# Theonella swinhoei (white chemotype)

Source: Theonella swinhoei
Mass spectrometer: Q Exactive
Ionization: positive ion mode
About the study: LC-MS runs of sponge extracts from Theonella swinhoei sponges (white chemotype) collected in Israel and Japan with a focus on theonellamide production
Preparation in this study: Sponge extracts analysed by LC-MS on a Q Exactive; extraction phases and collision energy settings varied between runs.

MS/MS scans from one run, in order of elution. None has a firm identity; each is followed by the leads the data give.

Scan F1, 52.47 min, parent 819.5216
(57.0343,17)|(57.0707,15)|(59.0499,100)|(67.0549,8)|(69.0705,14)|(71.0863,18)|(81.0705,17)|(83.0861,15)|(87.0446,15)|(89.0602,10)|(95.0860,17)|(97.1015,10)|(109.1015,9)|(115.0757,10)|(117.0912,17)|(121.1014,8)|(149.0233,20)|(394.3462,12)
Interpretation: Low-mass fragments fit 121.1014 C9H13+, 117.0912 C6H13O2+, 115.0757 C6H11O2+, 109.1015 C8H13+, 97.1015 C7H13+, 95.0860 C7H11+, 89.0602 C4H9O2+, 87.0446 C4H7O2+, 83.0861 C6H11+, 81.0705 C6H9+, 71.0863 C5H11+, 69.0705 C5H9+, 67.0549 C5H7+, 59.0499 C3H7O+, 57.0707 C4H9+, 57.0343 C3H5O+. No formula scored well. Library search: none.

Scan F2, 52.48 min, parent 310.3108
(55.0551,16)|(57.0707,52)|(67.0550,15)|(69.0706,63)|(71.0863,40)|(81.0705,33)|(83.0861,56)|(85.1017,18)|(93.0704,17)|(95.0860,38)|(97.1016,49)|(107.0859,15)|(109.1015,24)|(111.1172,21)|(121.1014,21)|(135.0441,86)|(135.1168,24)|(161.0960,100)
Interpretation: Low-mass fragments fit 111.1172 C8H15+, 109.1015 C8H13+, 107.0859 C8H11+, 97.1016 C7H13+, 95.0860 C7H11+, 93.0704 C7H9+, 85.1017 C6H13+, 83.0861 C6H11+, 81.0705 C6H9+, 71.0863 C5H11+, 69.0706 C5H9+, 67.0550 C5H7+, 57.0707 C4H9+. No formula scored well. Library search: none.

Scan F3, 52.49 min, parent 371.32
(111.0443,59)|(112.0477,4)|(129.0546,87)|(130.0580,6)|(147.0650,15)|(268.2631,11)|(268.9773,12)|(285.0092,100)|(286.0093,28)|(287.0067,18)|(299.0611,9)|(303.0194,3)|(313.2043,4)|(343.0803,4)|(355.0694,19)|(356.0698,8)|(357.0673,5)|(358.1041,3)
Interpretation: Reads as siloxane background ion. A better scan would help confirm this. Estimated probability 0.93.

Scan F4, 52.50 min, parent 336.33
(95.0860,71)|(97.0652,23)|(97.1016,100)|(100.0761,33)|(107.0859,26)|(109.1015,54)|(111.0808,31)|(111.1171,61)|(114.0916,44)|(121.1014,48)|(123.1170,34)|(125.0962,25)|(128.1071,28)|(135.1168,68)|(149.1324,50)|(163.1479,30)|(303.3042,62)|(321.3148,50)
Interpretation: Low-mass fragments fit 135.1168 C10H15+, 123.1170 C9H15+, 121.1014 C9H13+, 114.0916 C6H12NO+, 111.1171 C8H15+, 111.0808 C7H11O+, 109.1015 C8H13+, 107.0859 C8H11+, 100.0761 C5H10NO+, 97.1016 C7H13+, 97.0652 C6H9O+, 95.0860 C7H11+. No formula scored well. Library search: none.

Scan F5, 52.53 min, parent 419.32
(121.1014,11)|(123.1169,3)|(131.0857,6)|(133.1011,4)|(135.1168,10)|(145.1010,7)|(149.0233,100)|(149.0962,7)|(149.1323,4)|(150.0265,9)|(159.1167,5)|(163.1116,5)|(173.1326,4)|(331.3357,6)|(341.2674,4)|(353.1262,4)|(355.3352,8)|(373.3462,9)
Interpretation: Low-mass fragments fit 135.1168 C10H15+, 131.0857 C10H11+, 121.1014 C9H13+. No formula scored well. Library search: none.

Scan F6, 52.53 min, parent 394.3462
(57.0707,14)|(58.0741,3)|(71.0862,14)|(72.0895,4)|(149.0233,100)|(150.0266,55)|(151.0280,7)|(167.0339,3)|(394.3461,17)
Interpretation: Low-mass fragments fit 71.0862 C5H11+, 57.0707 C4H9+. No formula scored well. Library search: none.

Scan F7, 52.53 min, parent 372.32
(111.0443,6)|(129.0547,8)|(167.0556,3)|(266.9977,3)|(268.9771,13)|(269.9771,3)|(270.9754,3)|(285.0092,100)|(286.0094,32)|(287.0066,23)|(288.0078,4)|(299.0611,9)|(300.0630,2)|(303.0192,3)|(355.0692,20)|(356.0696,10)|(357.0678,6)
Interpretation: Reads as siloxane background ion. Estimated probability 0.95.

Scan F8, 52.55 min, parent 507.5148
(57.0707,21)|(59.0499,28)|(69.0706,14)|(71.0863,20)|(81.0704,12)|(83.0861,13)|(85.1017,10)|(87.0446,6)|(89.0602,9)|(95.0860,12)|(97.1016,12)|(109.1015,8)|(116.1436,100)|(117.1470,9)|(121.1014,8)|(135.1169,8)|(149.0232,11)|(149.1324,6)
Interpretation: Low-mass fragments fit 135.1169 C10H15+, 121.1014 C9H13+, 116.1436 C7H18N+, 109.1015 C8H13+, 97.1016 C7H13+, 95.0860 C7H11+, 89.0602 C4H9O2+, 87.0446 C4H7O2+, 85.1017 C6H13+, 83.0861 C6H11+, 81.0704 C6H9+, 71.0863 C5H11+, 69.0706 C5H9+, 59.0499 C3H7O+, 57.0707 C4H9+. No formula scored well. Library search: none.
